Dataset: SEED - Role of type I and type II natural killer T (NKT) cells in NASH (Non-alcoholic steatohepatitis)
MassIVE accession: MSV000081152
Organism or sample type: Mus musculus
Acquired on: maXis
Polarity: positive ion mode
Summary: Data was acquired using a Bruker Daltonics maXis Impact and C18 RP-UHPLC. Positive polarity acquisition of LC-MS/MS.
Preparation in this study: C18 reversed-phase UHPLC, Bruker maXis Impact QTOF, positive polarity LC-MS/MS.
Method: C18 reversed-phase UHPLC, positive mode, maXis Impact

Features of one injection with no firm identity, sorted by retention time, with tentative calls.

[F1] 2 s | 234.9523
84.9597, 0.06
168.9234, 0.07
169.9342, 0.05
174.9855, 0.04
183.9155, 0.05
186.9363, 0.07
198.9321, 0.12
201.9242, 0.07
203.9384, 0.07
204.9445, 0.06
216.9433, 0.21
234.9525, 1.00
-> Reads as inorganic or metal-containing ion.

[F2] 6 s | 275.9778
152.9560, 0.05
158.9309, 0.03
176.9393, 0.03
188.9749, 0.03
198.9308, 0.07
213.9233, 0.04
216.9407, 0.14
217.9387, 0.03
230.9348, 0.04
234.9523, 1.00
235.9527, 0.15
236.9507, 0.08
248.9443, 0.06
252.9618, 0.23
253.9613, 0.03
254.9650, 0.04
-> Reads as inorganic or metal-containing ion.

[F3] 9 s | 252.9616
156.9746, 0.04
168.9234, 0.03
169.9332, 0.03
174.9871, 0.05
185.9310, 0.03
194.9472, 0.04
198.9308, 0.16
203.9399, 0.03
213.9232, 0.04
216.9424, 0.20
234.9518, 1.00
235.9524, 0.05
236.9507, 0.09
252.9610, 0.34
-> Reads as inorganic or metal-containing ion.

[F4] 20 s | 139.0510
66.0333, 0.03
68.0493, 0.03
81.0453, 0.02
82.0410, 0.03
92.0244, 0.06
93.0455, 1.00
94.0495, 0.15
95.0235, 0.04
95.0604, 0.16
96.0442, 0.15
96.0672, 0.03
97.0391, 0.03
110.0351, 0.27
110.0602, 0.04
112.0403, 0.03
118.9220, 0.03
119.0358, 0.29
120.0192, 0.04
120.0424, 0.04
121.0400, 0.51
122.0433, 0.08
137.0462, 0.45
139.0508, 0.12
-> [M+H]+ of C6H6N2O2, probably Urocanic acid, O=C(O)C=Cc1cnc[nH]1. Class: Azoles.
Peak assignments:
m/z 93.0455 C5H5N2+ (CH2O2 lost)
m/z 95.0604 C5H7N2+ (CO2 lost)
m/z 96.0442 C5H6NO+ (HNCO lost)
m/z 121.0400 C6H5N2O+ (H2O lost)
Possible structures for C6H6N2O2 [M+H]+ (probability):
Urocanic acid, O=C(O)C=Cc1cnc[nH]1, p=83%
2-(1H-pyrimidin-6-ylidene)acetic acid, O=C(O)C=C1C=CN=CN1, p=6%
something else, p=11%

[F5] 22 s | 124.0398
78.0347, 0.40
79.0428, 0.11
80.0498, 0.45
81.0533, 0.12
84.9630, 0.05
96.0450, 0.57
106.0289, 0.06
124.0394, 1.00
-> [M+H]+ of C6H5NO2, probably nicotinic acid, O=C(O)c1cccnc1.
Peak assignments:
m/z 78.0347 C5H4N+ (CH2O2 lost)
m/z 80.0498 C5H6N+ (CO2 lost)
m/z 96.0450 C5H6NO+ (CO lost)
m/z 106.0289 C6H4NO+ (H2O lost)
m/z 124.0394 C6H6NO2+ precursor
Possible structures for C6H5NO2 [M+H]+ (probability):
nicotinic acid, O=C(O)c1cccnc1, p=89%
something else, p=11%

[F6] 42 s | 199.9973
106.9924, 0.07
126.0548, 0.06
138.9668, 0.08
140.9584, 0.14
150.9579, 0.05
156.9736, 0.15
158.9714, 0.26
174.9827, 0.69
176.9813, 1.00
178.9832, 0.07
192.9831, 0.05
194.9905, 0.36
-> Reads as inorganic or metal-containing ion.

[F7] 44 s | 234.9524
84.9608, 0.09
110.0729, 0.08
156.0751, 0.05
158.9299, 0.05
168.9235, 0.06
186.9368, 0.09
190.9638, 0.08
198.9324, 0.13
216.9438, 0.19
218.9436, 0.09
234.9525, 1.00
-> Reads as inorganic or metal-containing ion. A better scan would help confirm this.

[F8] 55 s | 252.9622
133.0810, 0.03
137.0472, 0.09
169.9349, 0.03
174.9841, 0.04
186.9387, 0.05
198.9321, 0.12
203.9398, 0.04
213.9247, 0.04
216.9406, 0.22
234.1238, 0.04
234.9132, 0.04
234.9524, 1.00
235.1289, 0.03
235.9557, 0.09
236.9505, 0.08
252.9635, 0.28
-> Reads as inorganic or metal-containing ion.

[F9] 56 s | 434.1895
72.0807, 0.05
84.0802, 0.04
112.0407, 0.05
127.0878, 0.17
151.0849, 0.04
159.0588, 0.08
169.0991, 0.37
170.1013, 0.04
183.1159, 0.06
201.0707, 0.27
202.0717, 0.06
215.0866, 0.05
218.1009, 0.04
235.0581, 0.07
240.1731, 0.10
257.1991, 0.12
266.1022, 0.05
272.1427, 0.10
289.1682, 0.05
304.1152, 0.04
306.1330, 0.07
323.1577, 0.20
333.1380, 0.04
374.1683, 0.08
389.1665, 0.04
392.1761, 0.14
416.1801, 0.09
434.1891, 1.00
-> C17H32N5O4S2+; most likely C17H31N5O4S2 as [M+H]+. No structure assigned.
Peak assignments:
m/z 72.0807 C4H10N+
m/z 84.0802 C5H10N+
m/z 112.0407 C5H6NO2+
m/z 127.0878 C6H11N2O+
m/z 159.0588 C6H11N2OS+
m/z 169.0991 C8H13N2O2+
m/z 183.1159 C14H15+
m/z 218.1009 C13H16NS+
m/z 257.1991 C12H25N4O2+
m/z 306.1330 C12H24N3O2S2+
m/z 333.1380 C16H21N4O2S+
m/z 374.1683 C15H28N5O2S2+ (C2H4O2 lost)
m/z 389.1665 C16H29N4O3S2+ (CH3NO lost)
m/z 416.1801 C17H30N5O3S2+ (H2O lost)
m/z 434.1891 C17H32N5O4S2+ precursor

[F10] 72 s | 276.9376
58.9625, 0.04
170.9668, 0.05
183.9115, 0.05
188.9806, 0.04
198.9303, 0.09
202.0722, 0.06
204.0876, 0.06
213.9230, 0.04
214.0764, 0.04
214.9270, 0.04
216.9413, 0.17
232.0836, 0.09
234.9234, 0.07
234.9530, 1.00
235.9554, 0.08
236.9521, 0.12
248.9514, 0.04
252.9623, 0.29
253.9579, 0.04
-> Reads as inorganic or metal-containing ion.

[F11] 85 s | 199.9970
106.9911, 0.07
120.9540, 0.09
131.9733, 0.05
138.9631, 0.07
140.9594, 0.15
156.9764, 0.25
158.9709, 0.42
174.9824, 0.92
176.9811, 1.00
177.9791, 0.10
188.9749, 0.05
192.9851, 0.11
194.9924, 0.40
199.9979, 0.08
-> Reads as inorganic or metal-containing ion.

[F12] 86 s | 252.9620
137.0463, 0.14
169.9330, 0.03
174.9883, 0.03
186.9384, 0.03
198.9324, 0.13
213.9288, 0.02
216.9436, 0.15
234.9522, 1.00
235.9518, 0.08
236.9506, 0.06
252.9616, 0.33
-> Reads as inorganic or metal-containing ion.

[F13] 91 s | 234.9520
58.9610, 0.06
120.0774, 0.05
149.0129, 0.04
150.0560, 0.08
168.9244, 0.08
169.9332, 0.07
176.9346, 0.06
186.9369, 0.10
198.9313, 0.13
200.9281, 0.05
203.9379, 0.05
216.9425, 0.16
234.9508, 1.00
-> Reads as inorganic or metal-containing ion. A better scan would help confirm this.

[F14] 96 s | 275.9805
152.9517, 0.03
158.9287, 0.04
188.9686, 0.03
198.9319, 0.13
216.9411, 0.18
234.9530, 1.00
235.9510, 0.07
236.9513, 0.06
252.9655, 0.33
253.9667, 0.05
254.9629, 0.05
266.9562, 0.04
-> Reads as inorganic or metal-containing ion.

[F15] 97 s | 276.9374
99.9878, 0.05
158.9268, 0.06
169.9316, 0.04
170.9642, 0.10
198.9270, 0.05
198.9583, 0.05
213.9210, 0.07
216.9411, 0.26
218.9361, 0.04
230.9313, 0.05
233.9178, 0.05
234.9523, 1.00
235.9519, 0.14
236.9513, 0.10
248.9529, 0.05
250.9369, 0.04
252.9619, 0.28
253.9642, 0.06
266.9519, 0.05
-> Reads as inorganic or metal-containing ion.

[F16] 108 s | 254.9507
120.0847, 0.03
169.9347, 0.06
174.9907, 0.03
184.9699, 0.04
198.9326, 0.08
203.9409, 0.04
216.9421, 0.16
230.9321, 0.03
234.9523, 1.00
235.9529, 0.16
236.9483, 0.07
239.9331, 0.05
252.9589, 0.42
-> Reads as inorganic or metal-containing ion.

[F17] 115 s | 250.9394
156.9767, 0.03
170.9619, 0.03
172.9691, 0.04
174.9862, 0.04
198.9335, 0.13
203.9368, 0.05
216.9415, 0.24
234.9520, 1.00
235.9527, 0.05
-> Reads as inorganic or metal-containing ion.

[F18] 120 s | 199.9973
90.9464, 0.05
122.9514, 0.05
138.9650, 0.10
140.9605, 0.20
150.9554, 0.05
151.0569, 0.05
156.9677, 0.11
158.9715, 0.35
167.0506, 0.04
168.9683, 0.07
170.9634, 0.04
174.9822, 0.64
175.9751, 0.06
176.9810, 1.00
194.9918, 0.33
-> Reads as inorganic or metal-containing ion.

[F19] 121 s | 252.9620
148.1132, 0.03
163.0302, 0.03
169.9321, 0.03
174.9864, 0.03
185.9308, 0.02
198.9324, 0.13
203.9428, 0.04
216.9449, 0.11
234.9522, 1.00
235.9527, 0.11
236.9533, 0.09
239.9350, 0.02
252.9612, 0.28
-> Reads as inorganic or metal-containing ion.
